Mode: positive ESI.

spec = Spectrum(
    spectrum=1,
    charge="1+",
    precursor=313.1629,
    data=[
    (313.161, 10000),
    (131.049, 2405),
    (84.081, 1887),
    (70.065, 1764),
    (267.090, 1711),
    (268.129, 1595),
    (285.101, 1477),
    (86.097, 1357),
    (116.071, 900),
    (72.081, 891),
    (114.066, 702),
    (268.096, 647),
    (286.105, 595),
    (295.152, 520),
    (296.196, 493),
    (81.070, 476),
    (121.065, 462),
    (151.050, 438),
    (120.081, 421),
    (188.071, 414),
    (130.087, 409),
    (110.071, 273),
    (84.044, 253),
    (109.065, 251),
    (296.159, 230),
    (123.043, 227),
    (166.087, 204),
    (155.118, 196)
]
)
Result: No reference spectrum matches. Formula: undetermined. Neutral losses: H2O to 295.152. Small ions: 116.071 C5H10NO2+, 86.097 C5H12N+, 84.081 C5H10N+, 72.081 C4H10N+, 70.065 C4H8N+. Often a marker: 86.097 (leucine or isoleucine immonium), 84.081 (lysine or pipecolate immonium), 70.065 (proline immonium); isomers are possible. Retention 2.1 min.

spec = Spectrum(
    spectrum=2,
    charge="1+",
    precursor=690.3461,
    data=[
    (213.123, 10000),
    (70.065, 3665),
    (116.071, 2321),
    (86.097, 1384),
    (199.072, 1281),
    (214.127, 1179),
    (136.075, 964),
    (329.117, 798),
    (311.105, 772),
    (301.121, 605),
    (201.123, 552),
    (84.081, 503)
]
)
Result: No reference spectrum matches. Formula: undetermined. Small ions: 116.071 C5H10NO2+, 86.097 C5H12N+, 84.081 C5H10N+, 70.065 C4H8N+. Often a marker: 70.065 (proline immonium); isomers are possible. Retention 2.1 min.

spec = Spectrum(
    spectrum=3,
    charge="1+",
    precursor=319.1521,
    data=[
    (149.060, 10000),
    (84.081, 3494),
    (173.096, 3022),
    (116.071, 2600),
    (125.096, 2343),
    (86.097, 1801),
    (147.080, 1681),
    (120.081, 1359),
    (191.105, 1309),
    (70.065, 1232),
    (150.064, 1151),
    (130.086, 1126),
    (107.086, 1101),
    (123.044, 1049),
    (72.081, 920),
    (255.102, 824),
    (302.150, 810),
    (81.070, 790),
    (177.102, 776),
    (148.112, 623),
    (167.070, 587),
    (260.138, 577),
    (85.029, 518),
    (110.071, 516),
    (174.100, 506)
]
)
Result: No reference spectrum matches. Formula: undetermined. Small ions: 125.096 C8H13O+, 120.081 C8H10N+, 116.071 C5H10NO2+, 86.097 C5H12N+, 84.081 C5H10N+. Often a marker: 86.097 (leucine or isoleucine immonium), 84.081 (lysine or pipecolate immonium); isomers are possible. Retention 2.1 min.

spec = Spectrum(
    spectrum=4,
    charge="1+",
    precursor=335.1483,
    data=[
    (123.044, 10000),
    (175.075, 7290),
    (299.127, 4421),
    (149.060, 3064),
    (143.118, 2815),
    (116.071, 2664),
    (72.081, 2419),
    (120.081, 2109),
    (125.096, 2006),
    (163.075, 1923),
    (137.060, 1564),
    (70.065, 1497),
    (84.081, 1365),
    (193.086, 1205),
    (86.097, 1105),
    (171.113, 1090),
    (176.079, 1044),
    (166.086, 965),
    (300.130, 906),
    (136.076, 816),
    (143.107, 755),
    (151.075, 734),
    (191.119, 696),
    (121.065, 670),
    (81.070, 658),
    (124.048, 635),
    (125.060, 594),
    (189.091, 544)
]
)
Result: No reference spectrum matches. Formula: undetermined. Neutral losses: 2 H2O to 299.127. Small ions: 143.118 C7H15N2O+, 120.081 C8H10N+, 116.071 C5H10NO2+, 72.081 C4H10N+, 70.065 C4H8N+. Often a marker: 120.081 (phenylalanine immonium); isomers are possible. Retention 2.0 min.

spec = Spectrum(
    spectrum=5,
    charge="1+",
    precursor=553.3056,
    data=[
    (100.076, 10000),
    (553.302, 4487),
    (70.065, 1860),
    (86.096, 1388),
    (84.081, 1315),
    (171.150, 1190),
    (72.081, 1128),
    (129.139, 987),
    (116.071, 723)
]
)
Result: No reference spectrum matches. Formula: undetermined. Small ions: 171.150 C9H19N2O+, 86.096 C5H12N+, 84.081 C5H10N+, 72.081 C4H10N+, 70.065 C4H8N+. Often a marker: 70.065 (proline immonium); isomers are possible. Retention 2.2 min.

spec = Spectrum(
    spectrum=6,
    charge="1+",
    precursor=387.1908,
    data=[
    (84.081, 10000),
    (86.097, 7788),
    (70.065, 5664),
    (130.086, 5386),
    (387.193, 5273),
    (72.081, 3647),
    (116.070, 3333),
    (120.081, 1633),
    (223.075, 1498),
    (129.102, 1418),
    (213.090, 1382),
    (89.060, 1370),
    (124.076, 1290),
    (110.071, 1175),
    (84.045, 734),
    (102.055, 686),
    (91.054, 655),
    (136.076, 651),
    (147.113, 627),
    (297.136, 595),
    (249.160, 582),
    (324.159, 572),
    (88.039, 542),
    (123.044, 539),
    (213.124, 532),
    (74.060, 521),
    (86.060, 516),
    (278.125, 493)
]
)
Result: Best ion formula, uncertain: C21H27N2O5+. Retention 2.1 min.

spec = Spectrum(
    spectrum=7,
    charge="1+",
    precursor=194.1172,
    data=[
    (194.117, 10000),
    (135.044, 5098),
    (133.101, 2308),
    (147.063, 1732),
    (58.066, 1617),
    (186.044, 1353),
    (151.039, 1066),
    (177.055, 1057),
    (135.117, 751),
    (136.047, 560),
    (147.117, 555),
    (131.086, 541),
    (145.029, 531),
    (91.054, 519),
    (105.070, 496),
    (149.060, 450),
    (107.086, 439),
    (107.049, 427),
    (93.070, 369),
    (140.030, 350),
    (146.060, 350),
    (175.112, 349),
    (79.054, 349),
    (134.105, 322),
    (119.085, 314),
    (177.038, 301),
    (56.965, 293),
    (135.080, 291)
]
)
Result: Likely formula C11H15NO2 ([M+H]+, ion C11H16NO2+). Retention 2.2 min.

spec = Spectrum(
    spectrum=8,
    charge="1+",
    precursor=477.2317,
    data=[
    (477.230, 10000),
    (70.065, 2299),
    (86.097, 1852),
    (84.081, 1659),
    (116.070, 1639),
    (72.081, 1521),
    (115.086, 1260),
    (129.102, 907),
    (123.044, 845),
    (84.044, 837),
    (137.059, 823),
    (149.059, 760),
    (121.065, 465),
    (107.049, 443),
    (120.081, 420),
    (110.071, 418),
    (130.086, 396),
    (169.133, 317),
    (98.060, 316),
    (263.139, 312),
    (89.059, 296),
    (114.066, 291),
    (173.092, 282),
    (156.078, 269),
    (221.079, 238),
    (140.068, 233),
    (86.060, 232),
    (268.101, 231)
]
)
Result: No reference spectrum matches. Formula: undetermined. Small ions: 116.070 C5H10NO2+, 86.097 C5H12N+, 84.081 C5H10N+, 72.081 C4H10N+, 70.065 C4H8N+. Often a marker: 86.097 (leucine or isoleucine immonium), 84.081 (lysine or pipecolate immonium), 70.065 (proline immonium); isomers are possible. Retention 2.1 min.

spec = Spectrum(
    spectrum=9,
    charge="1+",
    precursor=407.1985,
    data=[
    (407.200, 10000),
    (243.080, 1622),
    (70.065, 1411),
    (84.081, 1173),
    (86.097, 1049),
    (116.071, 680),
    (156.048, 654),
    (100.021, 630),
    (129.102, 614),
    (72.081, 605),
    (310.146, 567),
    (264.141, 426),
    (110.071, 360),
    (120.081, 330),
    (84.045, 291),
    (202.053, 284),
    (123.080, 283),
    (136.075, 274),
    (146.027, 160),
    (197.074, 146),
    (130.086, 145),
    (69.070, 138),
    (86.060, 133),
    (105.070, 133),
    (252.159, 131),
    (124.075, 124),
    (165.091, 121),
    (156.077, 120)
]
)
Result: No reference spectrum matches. Candidate ion formulas, none certain: C21H31N2O4S+ 0.20. Small ions: 129.102 C6H13N2O+, 116.071 C5H10NO2+, 86.097 C5H12N+, 84.081 C5H10N+, 70.065 C4H8N+. Often a marker: 86.097 (leucine or isoleucine immonium), 84.081 (lysine or pipecolate immonium), 70.065 (proline immonium); isomers are possible. Retention 2.1 min.

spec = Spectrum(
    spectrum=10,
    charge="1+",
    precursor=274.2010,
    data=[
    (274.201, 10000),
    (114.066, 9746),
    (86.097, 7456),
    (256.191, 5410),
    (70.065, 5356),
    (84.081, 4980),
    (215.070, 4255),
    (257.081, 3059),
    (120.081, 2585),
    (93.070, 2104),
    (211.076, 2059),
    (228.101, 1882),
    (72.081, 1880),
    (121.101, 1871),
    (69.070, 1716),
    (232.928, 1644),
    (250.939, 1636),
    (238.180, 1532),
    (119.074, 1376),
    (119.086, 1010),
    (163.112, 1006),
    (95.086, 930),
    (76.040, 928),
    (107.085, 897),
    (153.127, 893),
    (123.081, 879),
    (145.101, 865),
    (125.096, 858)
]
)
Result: Likely formula C14H27NO4 ([M+H]+, ion C14H28NO4+). Retention 2.1 min.

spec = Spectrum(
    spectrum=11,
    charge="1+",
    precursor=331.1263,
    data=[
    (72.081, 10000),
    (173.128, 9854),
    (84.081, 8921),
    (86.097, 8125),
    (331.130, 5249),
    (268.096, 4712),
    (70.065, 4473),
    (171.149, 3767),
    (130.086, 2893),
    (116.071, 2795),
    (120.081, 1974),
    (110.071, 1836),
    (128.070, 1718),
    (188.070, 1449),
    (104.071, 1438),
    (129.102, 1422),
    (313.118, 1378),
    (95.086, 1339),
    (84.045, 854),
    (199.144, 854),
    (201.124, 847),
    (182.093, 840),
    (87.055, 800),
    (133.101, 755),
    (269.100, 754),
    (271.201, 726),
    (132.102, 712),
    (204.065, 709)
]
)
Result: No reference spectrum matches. Formula: undetermined. Small ions: 116.071 C5H10NO2+, 86.097 C5H12N+, 84.081 C5H10N+, 72.081 C4H10N+, 70.065 C4H8N+. Often a marker: 86.097 (leucine or isoleucine immonium), 84.081 (lysine or pipecolate immonium), 70.065 (proline immonium); isomers are possible. Retention 2.1 min.

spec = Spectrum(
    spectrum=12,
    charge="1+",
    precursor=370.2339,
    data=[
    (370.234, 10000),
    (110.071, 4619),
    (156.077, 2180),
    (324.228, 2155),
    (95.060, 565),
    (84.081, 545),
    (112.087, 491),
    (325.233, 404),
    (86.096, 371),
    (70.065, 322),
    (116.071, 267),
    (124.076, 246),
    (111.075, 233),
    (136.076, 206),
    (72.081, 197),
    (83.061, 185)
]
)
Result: Best ion formula, uncertain: C18H32N3O5+. Likely class: Carboxylic acids and derivatives. Retention 2.1 min.

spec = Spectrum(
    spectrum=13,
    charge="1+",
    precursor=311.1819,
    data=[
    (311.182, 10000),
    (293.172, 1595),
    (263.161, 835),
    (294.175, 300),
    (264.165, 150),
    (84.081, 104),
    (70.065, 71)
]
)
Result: Best ion formula, uncertain: C15H28NaO5+. Retention 2.1 min.

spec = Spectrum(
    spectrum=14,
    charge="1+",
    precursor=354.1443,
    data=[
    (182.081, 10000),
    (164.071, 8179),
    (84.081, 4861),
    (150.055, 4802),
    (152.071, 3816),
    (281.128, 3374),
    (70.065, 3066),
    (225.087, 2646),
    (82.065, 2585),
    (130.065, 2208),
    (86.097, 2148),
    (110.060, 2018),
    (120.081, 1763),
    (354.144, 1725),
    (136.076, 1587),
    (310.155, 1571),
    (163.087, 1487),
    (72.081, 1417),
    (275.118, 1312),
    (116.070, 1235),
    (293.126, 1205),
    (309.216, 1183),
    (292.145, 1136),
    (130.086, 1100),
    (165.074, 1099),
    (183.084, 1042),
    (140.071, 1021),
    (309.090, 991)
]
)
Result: [M+H]+ of C19H19N3O4; best candidate, uncertain: Cc1ncc(CO)c(C2NC(C(=O)O)Cc3c2[nH]c2ccccc32)c1O. Retention 2.1 min.
Structure candidates for C19H19N3O4 [M+H]+, most likely first: Cc1ncc(CO)c(C2NC(C(=O)O)Cc3c2[nH]c2ccccc32)c1O, p=51% | none of these, p=49%

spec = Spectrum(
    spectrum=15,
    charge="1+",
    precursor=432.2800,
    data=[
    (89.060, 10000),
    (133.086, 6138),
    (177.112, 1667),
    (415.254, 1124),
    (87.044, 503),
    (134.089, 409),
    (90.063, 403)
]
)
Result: Likely Nonaethylene glycol, OCCOCCOCCOCCOCCOCCOCCOCCOCCO (C18H38O10, [M+NH4]+). Likely class: Organooxygen compounds. Retention 2.1 min.
Structure candidates for C18H38O10 [M+NH4]+, most likely first: Nonaethylene glycol, OCCOCCOCCOCCOCCOCCOCCOCCOCCO, p=88% | none of these, p=12%

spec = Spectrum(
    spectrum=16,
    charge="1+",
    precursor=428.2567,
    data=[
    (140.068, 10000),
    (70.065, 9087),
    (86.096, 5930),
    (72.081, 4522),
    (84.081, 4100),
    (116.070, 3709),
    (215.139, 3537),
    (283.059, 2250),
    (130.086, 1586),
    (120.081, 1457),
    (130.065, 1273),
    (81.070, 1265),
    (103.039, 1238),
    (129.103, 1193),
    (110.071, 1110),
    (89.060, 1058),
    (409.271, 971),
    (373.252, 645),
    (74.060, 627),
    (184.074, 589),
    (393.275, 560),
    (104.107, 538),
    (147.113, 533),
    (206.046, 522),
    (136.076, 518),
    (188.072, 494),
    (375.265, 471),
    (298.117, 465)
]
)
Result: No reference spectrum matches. Formula: undetermined. Small ions: 116.070 C5H10NO2+, 86.096 C5H12N+, 84.081 C5H10N+, 72.081 C4H10N+, 70.065 C4H8N+. Often a marker: 84.081 (lysine or pipecolate immonium), 70.065 (proline immonium); isomers are possible. Retention 2.2 min.

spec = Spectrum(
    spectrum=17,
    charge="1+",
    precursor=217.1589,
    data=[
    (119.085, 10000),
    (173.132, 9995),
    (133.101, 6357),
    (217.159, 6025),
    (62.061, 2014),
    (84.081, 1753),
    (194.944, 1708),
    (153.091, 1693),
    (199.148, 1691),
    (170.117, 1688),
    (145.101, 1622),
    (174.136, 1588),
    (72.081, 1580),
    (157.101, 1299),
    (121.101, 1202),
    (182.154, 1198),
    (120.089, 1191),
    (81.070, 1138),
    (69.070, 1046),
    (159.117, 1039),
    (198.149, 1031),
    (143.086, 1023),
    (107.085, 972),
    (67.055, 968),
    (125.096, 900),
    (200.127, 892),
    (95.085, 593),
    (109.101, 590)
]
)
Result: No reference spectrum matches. Formula: undetermined. Neutral losses: H2O to 199.148. Small ions: 173.132 C13H17+, 157.101 C12H13+, 145.101 C11H13+, 119.085 C9H11+, 81.070 C6H9+. Retention 2.2 min.

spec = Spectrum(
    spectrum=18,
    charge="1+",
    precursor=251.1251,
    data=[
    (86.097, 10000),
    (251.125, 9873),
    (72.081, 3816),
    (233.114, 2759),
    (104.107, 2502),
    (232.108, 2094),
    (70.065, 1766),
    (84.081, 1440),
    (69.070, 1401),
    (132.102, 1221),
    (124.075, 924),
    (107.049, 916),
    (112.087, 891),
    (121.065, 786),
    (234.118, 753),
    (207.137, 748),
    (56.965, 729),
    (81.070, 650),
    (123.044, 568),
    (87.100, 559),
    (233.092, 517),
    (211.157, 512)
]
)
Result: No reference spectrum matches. Candidate ion formulas, none certain: C10H15N6O2+ 0.82. Top candidate: [M+H]+ of C10H14N6O2. Neutral losses: H2O to 233.114. Small ions: 104.107 C5H14NO+, 86.097 C5H12N+, 84.081 C5H10N+, 72.081 C4H10N+, 70.065 C4H8N+. Often a marker: 104.107 (choline), 86.097 (leucine or isoleucine immonium), 70.065 (proline immonium); isomers are possible. Retention 2.1 min.

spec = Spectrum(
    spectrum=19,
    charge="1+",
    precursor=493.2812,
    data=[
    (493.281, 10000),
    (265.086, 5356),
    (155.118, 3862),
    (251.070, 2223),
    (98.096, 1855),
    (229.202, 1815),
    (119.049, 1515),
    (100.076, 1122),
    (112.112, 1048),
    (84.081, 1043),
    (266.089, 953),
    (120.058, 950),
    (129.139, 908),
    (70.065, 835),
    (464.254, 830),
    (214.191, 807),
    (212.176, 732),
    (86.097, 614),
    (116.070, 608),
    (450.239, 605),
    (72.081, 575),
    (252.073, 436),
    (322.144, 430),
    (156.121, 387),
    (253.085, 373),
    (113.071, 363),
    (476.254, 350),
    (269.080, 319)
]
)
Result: [M+H]+ of C28H36N4O4; a weak lead is O=C1C2c3cc(ccc3OC2c2ccc(O)cc2)C2CC(O)=NCCCN1CCCCNCCCN2 or something close to it. Retention 2.2 min.
Structure candidates for C28H36N4O4 [M+H]+, most likely first: O=C1C2c3cc(ccc3OC2c2ccc(O)cc2)C2CC(O)=NCCCN1CCCCNCCCN2, p=35% | O=C1CC2NCCCNCCCCN(CCCN1)C(=O)C=Cc1ccc(O)c(c1)Oc1ccc2cc1, p=12% | O=C1CC2NCCCNCCCCN(CCCN1)C(=O)C1c3c(cccc32)OC1c1ccc(O)cc1, p=11% | O=C1CC2NCCCCNCCCN(CCCN1)C(=O)C1c3cc2ccc3OC1c1ccc(O)cc1, p=6% | none of these, p=36%

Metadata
Organism or sample type: Mus musculus
Instrument: Q Exactive
Preparation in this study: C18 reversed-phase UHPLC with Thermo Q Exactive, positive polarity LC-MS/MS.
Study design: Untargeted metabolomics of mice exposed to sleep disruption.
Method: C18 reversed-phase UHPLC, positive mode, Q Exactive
Strain: C57BL/6N
Treatment: sleep disruption (group not specified)
Study: ONR MouseStudy
